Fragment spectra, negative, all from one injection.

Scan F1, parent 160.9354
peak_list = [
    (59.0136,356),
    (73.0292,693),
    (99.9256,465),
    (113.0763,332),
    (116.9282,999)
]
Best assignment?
Probably not a sample metabolite as such: iron adduct ion, FeCH3N3OS-. A better scan would help confirm this. Confidence 0.93. The spectrum may be mixed. Eluted at 13.4 min. Energy setting: 35.

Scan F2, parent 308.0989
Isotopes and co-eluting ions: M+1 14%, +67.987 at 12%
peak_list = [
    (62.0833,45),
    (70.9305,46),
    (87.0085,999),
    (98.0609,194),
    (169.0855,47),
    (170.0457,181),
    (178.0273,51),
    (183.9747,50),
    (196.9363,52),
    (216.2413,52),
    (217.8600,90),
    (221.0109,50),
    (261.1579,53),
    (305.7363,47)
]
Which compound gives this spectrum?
Likely N-acetylneuraminate, CC(=O)NC1C(O)CC(O)(C(=O)O)OC1C(O)C(O)CO (C11H19NO9, [M-H]-). A better scan would help confirm this. Confidence 0.75. Eluted at 13.4 min. Energy setting: 35.
Possible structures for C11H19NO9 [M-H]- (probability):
  N-acetylneuraminate, CC(=O)NC1C(O)CC(O)(C(=O)O)OC1C(O)C(O)CO 0.75
  Aceneuramic acid, CC(=O)NC(C(O)CC(=O)C(=O)O)C(O)C(O)C(O)CO 0.07
  not listed 0.18
Assigned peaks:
  m/z 87.0085 C3H3O3-
  m/z 98.0609 C5H8NO-
  m/z 170.0457 C7H8NO4-

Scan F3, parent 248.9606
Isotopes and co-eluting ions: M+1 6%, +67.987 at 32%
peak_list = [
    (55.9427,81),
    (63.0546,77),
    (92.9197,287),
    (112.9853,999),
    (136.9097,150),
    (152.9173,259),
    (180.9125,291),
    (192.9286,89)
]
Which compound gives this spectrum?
Reads as inorganic or metal-containing ion. A better scan would help confirm this. Confidence 0.78. Eluted at 13.4 min. Energy setting: 35.

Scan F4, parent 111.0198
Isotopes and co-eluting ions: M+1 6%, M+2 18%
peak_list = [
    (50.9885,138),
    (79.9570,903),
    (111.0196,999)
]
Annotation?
Reads as inorganic or metal-containing ion. A better scan would help confirm this. Confidence 0.78. Eluted at 13.3 min. Energy setting: 35.

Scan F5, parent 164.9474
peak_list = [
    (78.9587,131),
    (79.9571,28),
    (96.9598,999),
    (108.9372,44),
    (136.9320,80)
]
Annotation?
Reads as inorganic or metal-containing ion. Confidence 0.80. The spectrum may be mixed. Eluted at 13.4 min. Energy setting: 35.

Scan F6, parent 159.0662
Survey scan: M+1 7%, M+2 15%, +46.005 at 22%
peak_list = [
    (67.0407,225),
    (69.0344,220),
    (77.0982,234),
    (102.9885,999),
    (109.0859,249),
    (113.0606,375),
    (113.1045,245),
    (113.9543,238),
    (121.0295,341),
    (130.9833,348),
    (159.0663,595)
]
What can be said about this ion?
Best ion formula, uncertain: C7H11O4-. Much of the strong signal is not assigned to this ion. Eluted at 13.4 min. Energy setting: 35.

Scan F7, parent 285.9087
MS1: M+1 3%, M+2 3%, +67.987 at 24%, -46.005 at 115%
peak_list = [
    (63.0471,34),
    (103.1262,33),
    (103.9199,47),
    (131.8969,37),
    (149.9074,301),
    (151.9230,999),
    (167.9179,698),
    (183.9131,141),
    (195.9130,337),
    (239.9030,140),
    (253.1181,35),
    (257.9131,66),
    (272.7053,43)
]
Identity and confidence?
Reads as inorganic or metal-containing ion. Confidence 0.80. Eluted at 13.3 min. Energy setting: 35.

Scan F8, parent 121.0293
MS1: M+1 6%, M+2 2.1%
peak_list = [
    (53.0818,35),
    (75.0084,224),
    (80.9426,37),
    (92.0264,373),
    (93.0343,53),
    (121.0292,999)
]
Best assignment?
[M-H]- of C7H6O2; a weak lead is 4-hydroxybenzaldehyde, O=Cc1ccc(O)cc1 or something close to it. Confidence 0.64. Eluted at 13.4 min. Energy setting: 35.
Possible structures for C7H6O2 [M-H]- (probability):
  4-hydroxybenzaldehyde, O=Cc1ccc(O)cc1 0.32
  3-Hydroxybenzaldehyde, O=Cc1cccc(O)c1 0.18
  3-(hydroxymethylidene)cyclopenta-1,4-diene-1-carbaldehyde, O=CC1=CC(=CO)C=C1 0.04
  not listed 0.46
Assigned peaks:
  m/z 92.0264 C6H4O-•
  m/z 93.0343 C6H5O- (loss of CO)
  m/z 121.0292 precursor

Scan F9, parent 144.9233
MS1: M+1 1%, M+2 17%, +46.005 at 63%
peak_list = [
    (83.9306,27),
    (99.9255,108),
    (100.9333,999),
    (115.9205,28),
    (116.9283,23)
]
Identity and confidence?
Reads as inorganic or metal-containing ion. Confidence 0.80. Eluted at 13.3 min. Energy setting: 35.

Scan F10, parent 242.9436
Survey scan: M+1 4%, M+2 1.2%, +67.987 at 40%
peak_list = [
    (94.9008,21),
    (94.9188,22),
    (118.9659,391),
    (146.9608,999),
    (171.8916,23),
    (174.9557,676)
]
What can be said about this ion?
Reads as inorganic or metal-containing ion. A better scan would help confirm this. Confidence 0.78. Eluted at 13.3 min. Energy setting: 35.

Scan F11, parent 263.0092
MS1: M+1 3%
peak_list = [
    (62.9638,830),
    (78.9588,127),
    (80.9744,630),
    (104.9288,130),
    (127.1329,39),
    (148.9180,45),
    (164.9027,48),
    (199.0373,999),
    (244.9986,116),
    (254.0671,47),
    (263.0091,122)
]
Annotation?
Best ion formula, uncertain: C5H13O8P2-. Confidence 0.89. Eluted at 13.3 min. Energy setting: 35.
Assigned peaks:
  m/z 78.9588 O3P-
  m/z 80.9744 H2O3P-
  m/z 244.9986 C5H11O7P2- (loss of H2O)
  m/z 263.0091 precursor

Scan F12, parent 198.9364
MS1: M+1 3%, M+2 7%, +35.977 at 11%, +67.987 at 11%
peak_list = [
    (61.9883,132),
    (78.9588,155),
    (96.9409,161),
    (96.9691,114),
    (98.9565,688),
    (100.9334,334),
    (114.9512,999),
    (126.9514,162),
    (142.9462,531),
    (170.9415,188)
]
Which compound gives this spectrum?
Reads as inorganic or metal-containing ion. Confidence 0.80. Eluted at 13.4 min. Energy setting: 35.

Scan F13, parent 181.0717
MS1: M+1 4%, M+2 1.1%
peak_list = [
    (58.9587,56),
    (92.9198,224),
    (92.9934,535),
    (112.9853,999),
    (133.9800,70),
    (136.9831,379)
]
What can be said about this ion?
Best ion formula, uncertain: C6H13O6-. Much of the strong signal is not assigned to this ion. Eluted at 13.3 min. Energy setting: 35.

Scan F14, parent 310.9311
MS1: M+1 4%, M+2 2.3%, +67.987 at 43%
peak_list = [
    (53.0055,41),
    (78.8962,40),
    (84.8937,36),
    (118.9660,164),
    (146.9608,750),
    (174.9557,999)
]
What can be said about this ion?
Reads as inorganic or metal-containing ion. Confidence 0.80. Eluted at 13.4 min. Energy setting: 35.

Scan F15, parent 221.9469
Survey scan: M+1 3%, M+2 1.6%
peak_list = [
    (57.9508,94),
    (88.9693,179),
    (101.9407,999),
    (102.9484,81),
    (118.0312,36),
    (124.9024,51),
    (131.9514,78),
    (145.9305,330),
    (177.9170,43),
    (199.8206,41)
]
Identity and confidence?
Reads as inorganic or metal-containing ion. Confidence 0.80. Eluted at 13.3 min. Energy setting: 35.

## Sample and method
Sample origin: Homo sapiens
Mass spectrometer: Thermo Fusion Tribrid Orbitrap
Treatment: after FMT-AID
Material: colon biopsy
Clinical group: ulcerative colitis
Sample: sample source: Biopsy; factor: Post-FMT
Data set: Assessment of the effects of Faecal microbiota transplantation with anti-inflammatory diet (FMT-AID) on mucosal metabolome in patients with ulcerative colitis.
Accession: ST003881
